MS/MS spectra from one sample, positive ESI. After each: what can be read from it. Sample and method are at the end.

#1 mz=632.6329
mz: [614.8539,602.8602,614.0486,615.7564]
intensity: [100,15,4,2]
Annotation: Reads as inorganic or metal-containing ion. (p = 0.80). Eluted at 3733 s.

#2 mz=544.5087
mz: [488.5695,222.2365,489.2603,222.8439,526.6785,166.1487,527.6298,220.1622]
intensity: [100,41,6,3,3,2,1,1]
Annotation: Composition C36H66NO2+; not identified further. This scan alone may not settle the call. Some main peaks are unassigned, so the spectrum may be mixed. Eluted at 3783 s.

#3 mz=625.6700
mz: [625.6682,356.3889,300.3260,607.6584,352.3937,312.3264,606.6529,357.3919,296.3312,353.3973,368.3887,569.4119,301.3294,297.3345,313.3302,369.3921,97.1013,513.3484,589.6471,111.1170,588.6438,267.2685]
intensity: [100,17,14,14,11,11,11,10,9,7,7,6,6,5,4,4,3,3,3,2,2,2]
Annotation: Mass differences fit H2O to 607.6584, 2 H2O to 589.6471. By mass alone: 111.1170 C8H15+, 97.1013 C7H13+. No confident formula. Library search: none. Eluted at 3916 s.

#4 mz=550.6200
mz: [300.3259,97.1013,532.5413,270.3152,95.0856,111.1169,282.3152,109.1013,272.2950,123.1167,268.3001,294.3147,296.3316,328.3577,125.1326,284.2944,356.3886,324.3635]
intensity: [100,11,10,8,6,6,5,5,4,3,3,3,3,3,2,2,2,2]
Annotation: By mass alone: 111.1169 C8H15+, 97.1013 C7H13+, 95.0856 C7H11+. No confident formula. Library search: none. Eluted at 3919 s.

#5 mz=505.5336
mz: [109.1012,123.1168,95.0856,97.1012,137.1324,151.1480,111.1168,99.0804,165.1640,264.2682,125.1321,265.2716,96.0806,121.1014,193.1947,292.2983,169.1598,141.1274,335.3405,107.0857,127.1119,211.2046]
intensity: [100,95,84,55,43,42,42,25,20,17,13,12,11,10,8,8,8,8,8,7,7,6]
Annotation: Likely formula C35H68O ([M+H]+, ion C35H69O+). (p = 0.86). Eluted at 3943 s.
Assigned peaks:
  95.0856 = C7H11+
  97.1012 = C7H13+
  99.0804 = C6H11O+
  107.0857 = C8H11+
  109.1012 = C8H13+
  111.1168 = C8H15+
  121.1014 = C9H13+
  123.1168 = C9H15+
  125.1321 = C9H17+
  127.1119 = C8H15O+
  137.1324 = C10H17+
  141.1274 = C9H17O+
  151.1480 = C11H19+
  165.1640 = C12H21+
  169.1598 = C11H21O+
  193.1947 = C14H25+
  211.2046 = C14H27O+
Possible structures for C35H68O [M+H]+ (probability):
  pentatriacont-26-en-2-one, CCCCCCCCC=CCCCCCCCCCCCCCCCCCCCCCCCC(C)=O (0.07)
  pentatriacont-9-en-18-one, CCCCCCCCC=CCCCCCCCC(=O)CCCCCCCCCCCCCCCCC (0.06)
  none of these (0.87)

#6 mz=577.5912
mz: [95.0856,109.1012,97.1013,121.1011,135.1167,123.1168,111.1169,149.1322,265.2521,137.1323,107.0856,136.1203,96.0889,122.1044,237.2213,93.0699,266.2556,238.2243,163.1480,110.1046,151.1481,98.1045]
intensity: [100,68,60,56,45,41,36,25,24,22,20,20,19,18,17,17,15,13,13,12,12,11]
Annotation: Likely formula C39H76O2 ([M+H]+, ion C39H77O2+). (p = 0.76). Eluted at 3944 s.
Assigned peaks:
  93.0699 = C7H9+
  95.0856 = C7H11+
  97.1013 = C7H13+
  107.0856 = C8H11+
  109.1012 = C8H13+
  111.1169 = C8H15+
  121.1011 = C9H13+
  123.1168 = C9H15+
  135.1167 = C10H15+
  137.1323 = C10H17+
  149.1322 = C11H17+
  151.1481 = C11H19+
  163.1480 = C12H19+
  237.2213 = C16H29O+
  265.2521 = C18H33O+

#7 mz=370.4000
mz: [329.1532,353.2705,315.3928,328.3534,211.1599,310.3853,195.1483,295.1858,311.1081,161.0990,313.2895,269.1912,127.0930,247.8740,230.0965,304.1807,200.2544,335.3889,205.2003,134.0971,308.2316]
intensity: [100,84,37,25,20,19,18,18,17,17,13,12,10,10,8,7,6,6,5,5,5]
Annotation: Mass differences fit C3H6 to 328.3534. By mass alone: 134.0971 C9H12N+. No confident formula. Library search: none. Eluted at 3960 s.

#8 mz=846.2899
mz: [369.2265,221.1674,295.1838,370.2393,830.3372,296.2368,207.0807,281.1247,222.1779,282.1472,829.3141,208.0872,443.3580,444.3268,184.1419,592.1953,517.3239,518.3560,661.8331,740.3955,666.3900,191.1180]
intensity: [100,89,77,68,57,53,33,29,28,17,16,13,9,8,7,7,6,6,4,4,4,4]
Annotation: Reads as siloxane background ion. This scan alone may not settle the call. (p = 0.93). Eluted at 3999 s.

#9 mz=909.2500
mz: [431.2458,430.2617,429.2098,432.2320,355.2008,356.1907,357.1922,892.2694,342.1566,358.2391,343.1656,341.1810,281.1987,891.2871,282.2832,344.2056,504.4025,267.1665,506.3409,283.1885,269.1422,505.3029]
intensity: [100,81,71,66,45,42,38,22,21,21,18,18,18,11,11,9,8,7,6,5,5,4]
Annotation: Reads as siloxane background ion. This scan alone may not settle the call. (p = 0.93). Eluted at 4000 s.

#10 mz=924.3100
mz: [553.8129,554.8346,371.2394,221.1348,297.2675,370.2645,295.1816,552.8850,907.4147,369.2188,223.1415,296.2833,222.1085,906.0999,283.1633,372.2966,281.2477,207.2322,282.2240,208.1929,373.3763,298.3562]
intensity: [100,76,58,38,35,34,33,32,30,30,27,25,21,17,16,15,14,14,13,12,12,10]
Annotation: Reads as siloxane background ion. This scan alone may not settle the call. (p = 0.93). Eluted at 4058 s.

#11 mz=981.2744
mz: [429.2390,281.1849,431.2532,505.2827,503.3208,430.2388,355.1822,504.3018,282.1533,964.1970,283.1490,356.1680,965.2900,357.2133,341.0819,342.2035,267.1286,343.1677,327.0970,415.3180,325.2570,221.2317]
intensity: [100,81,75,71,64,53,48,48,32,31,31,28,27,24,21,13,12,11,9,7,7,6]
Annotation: Reads as siloxane background ion. This scan alone may not settle the call. (p = 0.93). Eluted at 4064 s.

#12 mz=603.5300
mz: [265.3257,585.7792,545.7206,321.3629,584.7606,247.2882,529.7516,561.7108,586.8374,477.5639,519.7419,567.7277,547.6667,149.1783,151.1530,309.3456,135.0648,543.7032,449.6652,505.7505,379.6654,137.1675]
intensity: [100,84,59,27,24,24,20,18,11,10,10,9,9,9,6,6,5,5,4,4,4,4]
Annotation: Best ion formula, uncertain: C39H71O4+. This scan alone may not settle the call. Eluted at 4082 s.

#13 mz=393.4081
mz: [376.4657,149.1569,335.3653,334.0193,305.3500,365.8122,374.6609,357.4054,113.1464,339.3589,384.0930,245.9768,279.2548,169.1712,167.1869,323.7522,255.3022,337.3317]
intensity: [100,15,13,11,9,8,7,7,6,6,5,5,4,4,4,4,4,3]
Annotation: Composition C27H53O+; not identified further. This scan alone may not settle the call. Some main peaks are unassigned, so the spectrum may be mixed. Eluted at 4117 s.

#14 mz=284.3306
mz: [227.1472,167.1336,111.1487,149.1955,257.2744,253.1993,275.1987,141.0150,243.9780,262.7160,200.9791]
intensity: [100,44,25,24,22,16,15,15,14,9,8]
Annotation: Best ion formula, uncertain: C19H42N+. Some main peaks are unassigned, so the spectrum may be mixed. Eluted at 4117 s.

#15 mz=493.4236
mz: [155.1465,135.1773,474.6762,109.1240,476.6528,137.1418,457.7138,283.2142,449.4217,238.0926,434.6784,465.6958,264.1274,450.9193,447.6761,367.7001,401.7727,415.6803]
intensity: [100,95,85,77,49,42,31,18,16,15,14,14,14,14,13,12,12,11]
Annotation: Composition C31H57O4+; not identified further. This scan alone may not settle the call. Eluted at 4140 s.

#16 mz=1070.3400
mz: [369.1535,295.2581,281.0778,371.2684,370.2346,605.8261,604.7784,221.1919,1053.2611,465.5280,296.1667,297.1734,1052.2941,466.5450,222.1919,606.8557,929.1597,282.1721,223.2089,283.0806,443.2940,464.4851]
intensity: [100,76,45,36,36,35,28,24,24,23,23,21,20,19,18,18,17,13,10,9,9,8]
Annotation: Reads as siloxane background ion. This scan alone may not settle the call. (p = 0.93). Eluted at 4142 s.

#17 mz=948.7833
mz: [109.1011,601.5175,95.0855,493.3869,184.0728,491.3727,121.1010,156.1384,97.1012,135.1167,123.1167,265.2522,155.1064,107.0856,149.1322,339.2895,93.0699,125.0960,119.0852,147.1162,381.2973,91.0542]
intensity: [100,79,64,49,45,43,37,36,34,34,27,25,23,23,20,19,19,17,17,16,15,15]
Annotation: By mass alone: 149.1322 C11H17+, 135.1167 C10H15+, 123.1167 C9H15+, 121.1010 C9H13+, 119.0852 C9H11+, 109.1011 C8H13+, 107.0856 C8H11+, 97.1012 C7H13+, 95.0855 C7H11+, 93.0699 C7H9+, 91.0542 C7H7+. No confident formula. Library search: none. Eluted at 4143 s.

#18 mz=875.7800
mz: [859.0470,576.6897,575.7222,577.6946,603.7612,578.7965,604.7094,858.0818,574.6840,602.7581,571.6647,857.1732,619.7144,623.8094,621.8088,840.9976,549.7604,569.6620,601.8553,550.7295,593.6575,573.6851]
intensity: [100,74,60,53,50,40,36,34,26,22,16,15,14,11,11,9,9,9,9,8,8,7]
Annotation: Best ion formula, uncertain: C55H104NO6+. The selected precursor is its M+1 isotope peak. Eluted at 4204 s.

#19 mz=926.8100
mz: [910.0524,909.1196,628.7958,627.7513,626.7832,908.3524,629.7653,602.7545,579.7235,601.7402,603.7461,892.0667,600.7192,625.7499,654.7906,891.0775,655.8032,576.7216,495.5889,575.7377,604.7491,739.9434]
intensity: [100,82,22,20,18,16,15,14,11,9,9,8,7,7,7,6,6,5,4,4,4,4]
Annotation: Best ion formula, uncertain: C59H106NO6+. The selected precursor is its M+2 isotope peak. Eluted at 4230 s.

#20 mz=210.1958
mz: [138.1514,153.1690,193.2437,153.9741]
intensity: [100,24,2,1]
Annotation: Composition C12H24N3+; not identified further. This scan alone may not settle the call. Some main peaks are unassigned, so the spectrum may be mixed. Eluted at 4264 s.

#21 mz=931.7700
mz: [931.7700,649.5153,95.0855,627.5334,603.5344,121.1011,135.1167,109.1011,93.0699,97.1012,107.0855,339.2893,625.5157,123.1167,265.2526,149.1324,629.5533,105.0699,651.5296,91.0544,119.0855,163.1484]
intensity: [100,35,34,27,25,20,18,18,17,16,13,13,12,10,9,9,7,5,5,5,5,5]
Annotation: Best ion formula, uncertain: C59H104NaO6+. (p = 0.63). Eluted at 4275 s.
Assigned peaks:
  91.0544 = C7H7+
  93.0699 = C7H9+
  95.0855 = C7H11+
  97.1012 = C7H13+
  105.0699 = C8H9+
  107.0855 = C8H11+
  109.1011 = C8H13+
  119.0855 = C9H11+
  121.1011 = C9H13+
  123.1167 = C9H15+
  135.1167 = C10H15+
  149.1324 = C11H17+
  163.1484 = C12H19+
  265.2526 = C18H33O+
  629.5533 = C41H73O4+
  931.7700 = C59H104NaO6+ precursor

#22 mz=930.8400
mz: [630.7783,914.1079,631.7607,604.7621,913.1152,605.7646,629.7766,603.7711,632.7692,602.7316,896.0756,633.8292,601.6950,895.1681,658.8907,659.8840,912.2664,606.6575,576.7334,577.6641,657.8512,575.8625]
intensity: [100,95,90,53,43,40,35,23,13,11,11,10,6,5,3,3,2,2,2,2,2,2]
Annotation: Best ion formula, uncertain: C59H110NO6+. The selected precursor is its M+2 isotope peak. Eluted at 4296 s.

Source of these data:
Source: Homo sapiens
MS platform: LTQ Orbitrap Velos
Treatment: mock infection
Method: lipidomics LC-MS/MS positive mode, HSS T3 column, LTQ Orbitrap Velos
Material: primary human airway epithelial cells
Time: 12 h
Study: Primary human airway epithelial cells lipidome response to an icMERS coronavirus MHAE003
Tags: omics, lipidomics, MERS-CoV, CoronaMassKB
Repository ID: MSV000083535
